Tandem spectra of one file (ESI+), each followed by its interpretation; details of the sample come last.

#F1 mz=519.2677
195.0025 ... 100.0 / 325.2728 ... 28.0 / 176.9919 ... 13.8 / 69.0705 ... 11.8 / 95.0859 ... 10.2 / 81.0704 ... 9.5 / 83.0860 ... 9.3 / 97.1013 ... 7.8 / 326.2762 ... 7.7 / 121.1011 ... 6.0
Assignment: Low-mass fragments fit 121.1011 C9H13+, 97.1013 C7H13+, 95.0859 C7H11+, 83.0860 C6H11+, 81.0704 C6H9+, 69.0705 C5H9+. Formula: undetermined. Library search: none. It comes off at 11.9 min.

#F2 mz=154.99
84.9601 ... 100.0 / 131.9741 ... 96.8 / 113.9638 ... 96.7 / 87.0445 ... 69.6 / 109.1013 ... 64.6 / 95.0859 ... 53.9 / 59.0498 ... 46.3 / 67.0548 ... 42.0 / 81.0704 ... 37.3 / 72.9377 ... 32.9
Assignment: Formula: undetermined. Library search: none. It comes off at 11.9 min.

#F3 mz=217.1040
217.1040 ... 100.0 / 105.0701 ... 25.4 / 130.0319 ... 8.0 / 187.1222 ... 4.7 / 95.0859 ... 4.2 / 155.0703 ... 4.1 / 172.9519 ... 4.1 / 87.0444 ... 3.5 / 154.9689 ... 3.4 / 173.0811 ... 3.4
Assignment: Low-mass fragments fit 105.0701 C8H9+. Formula: undetermined. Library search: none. It comes off at 12.0 min.

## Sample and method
Organism or sample type: Nostoc punctiforme
MS platform: Q Exactive
Preparation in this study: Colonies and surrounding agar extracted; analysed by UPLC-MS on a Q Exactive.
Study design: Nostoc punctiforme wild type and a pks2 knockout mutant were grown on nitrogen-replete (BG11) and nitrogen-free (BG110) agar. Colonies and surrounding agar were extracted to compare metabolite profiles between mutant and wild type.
Genotype: pks2 knockout
Extract: colony and surrounding agar
Medium: BG11 agar (with nitrogen)
Strain: ATCC 29133 (PCC 73102)
Data set: Nostoc punctiforme ATCC 29133
